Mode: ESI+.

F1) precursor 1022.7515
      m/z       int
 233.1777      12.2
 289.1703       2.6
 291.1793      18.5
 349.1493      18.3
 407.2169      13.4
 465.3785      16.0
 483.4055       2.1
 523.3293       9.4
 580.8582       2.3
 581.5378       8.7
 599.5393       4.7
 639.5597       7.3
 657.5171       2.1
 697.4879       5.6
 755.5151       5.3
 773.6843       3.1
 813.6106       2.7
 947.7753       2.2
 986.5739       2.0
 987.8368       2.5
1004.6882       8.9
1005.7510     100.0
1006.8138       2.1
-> Tentative composition C51H108NO18+. A better scan would help confirm this. Observed at 15.9 min.

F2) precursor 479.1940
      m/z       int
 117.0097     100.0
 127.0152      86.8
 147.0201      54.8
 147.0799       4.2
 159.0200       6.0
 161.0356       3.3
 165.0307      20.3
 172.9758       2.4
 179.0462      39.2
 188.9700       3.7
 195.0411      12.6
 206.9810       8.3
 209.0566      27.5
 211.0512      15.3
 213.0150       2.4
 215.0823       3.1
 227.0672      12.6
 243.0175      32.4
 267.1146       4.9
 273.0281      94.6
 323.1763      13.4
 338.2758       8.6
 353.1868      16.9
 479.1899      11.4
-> C21H37O8P2+; most likely C21H36O8P2 as [M+H]+. No structure assigned. Observed at 15.9 min.
Peak assignments: 127.0152 C2H8O4P+; 147.0201 C5H8O3P+; 147.0799 C10H11O+; 159.0200 C6H8O3P+; 165.0307 C5H10O4P+; 179.0462 C6H12O4P+; 195.0411 C6H12O5P+; 206.9810 C2H9O7P2+; 209.0566 C7H14O5P+; 211.0512 C10H12O3P+; 243.0175 C6H13O6P2+; 267.1146 C14H20O3P+; 273.0281 C7H15O7P2+; 323.1763 C18H28O3P+; 353.1868 C19H30O4P+; 479.1899 C21H37O8P2+ (precursor)
Ranked candidates for C21H36O8P2 [M+H]+: 13% COP(=O)(OC)OCC1(CO)COP(Oc2ccc(C(C)(C)C)cc2C(C)(C)C)OC1 (in silico); 87% none of these

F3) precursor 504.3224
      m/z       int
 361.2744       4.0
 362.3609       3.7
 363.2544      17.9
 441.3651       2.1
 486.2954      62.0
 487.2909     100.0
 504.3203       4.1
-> Tentative composition C29H47NO4P+. Another ion of the same compound would help confirm this. Observed at 16.2 min.

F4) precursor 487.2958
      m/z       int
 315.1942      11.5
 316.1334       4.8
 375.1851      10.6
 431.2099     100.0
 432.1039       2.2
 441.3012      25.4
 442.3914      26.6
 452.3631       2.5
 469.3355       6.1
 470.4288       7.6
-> Ion formula C29H44O4P+; adduct and structure open. A better scan would help confirm this. Some main peaks are unassigned, so the spectrum may be mixed. Observed at 16.3 min.

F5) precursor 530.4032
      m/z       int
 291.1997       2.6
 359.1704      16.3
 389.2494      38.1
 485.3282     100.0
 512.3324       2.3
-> Tentative composition C29H56NO7+. A better scan would help confirm this. Some main peaks are unassigned, so the spectrum may be mixed. Observed at 16.4 min.

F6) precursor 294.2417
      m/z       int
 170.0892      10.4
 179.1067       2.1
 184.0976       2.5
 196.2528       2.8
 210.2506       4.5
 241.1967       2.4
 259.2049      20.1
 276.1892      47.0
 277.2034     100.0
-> Ion formula C18H32NO2+; adduct and structure open. A better scan would help confirm this. Observed at 16.5 min.

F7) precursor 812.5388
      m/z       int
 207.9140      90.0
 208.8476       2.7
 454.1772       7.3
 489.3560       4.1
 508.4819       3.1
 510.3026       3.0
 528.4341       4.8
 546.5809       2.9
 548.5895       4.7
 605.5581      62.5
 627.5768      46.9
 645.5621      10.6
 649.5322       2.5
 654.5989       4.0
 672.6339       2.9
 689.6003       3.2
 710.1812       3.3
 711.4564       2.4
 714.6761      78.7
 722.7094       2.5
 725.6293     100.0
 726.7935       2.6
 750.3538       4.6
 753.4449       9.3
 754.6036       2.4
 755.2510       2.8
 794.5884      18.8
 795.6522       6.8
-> Tentative composition C42H80NNaO10P+. Another ion of the same compound would help confirm this. Some main peaks are unassigned, so the spectrum may be mixed. Observed at 16.6 min.

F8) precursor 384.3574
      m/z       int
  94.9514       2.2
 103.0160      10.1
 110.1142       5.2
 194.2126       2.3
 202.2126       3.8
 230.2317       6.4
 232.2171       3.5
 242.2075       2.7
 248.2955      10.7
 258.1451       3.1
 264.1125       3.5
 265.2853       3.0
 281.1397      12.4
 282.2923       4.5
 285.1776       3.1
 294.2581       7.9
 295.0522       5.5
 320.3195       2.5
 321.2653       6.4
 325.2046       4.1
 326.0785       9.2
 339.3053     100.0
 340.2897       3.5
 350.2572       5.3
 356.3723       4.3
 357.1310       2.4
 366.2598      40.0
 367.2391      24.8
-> Tentative composition C22H46N3O2+. A better scan would help confirm this. Some main peaks are unassigned, so the spectrum may be mixed. Observed at 16.7 min.

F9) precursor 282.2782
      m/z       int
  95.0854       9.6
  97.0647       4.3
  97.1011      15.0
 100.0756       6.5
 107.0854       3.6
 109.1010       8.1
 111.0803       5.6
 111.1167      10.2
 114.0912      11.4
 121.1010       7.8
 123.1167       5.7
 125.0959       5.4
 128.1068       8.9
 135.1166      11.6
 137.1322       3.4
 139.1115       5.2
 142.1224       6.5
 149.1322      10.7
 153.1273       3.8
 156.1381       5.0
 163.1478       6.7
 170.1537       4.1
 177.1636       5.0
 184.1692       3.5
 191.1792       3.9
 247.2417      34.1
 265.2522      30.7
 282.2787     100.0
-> A weak lead: FA 18:1 amide, C18H35NO, [M+H]+. Observed at 16.7 min.
Peak assignments: 95.0854 C7H11+; 97.0647 C6H9O+; 97.1011 C7H13+; 100.0756 C5H10NO+; 107.0854 C8H11+; 109.1010 C8H13+; 111.0803 C7H11O+; 111.1167 C8H15+; 114.0912 C6H12NO+; 121.1010 C9H13+; 123.1167 C9H15+; 125.0959 C8H13O+; 128.1068 C7H14NO+; 135.1166 C10H15+; 137.1322 C10H17+; 139.1115 C9H15O+; 142.1224 C8H16NO+; 149.1322 C11H17+; 153.1273 C10H17O+; 156.1381 C9H18NO+; 170.1537 C10H20NO+; 184.1692 C11H22NO+ (loss of C7H14); 247.2417 C18H31+ (loss of H2O + NH3); 265.2522 C18H33O+ (loss of NH3); 282.2787 C18H36NO+ (precursor)

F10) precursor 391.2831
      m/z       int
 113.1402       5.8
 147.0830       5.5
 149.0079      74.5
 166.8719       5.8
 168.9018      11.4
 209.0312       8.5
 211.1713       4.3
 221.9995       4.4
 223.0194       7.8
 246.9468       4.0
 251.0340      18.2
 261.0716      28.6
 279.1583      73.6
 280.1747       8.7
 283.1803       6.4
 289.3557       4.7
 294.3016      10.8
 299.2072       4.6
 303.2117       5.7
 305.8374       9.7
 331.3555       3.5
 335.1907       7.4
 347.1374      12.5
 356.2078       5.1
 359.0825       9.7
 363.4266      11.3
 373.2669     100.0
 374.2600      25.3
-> Tentative composition C24H39O4+. Observed at 16.8 min.

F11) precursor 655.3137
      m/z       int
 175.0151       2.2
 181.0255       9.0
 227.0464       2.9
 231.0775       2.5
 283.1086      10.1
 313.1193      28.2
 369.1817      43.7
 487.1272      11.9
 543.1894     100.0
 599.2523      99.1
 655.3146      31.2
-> Mass differences fit C4H8 to 599.2523. Formula candidates: C40H44N2NaO5+ 0.19. Observed at 16.9 min.

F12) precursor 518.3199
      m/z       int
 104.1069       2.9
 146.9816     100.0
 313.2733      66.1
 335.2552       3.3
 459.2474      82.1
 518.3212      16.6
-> A weak lead: LPC 16:0, C24H50NO7P, [M+Na]+. Observed at 16.9 min.
Peak assignments: 146.9816 C2H5NaO4P+; 313.2733 C19H37O3+; 459.2474 C21H41NaO7P+ (loss of C3H9N); 518.3212 C24H50NNaO7P+ (precursor)

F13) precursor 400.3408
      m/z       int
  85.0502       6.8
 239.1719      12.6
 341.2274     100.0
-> Tentative composition C23H46NO4+. A better scan would help confirm this. Observed at 17.0 min.

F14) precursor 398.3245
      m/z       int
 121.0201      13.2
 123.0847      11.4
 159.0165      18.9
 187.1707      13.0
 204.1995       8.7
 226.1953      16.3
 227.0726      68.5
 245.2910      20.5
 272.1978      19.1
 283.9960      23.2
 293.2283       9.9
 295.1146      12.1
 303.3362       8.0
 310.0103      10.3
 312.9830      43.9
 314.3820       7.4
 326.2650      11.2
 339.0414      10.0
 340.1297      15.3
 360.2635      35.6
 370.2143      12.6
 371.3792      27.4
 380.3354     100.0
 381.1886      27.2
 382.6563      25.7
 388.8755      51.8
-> Tentative composition C23H44NO4+. A better scan would help confirm this. Observed at 17.3 min.

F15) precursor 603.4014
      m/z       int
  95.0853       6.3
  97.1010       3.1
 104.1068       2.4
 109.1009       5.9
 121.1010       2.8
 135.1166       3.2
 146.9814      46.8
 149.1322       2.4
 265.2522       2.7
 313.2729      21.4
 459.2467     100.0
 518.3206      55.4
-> Low-mass fragments fit 109.1009 C8H13+, 95.0853 C7H11+. Observed at 17.3 min.

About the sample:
Sample origin: Mus musculus
Instrument: LTQ Orbitrap Velos
Sample: treatment: West Nile virus E218A mutant; extract: MPLEx chloroform/methanol, lipid phase; method: LC-MS/MS lipidomics, positive mode, C18 150 mm; strain: C57BL/6J; material: brain cortex; time: 6 days
Study: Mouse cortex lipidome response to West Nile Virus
Keywords: omics, lipidomics, WNV
Repository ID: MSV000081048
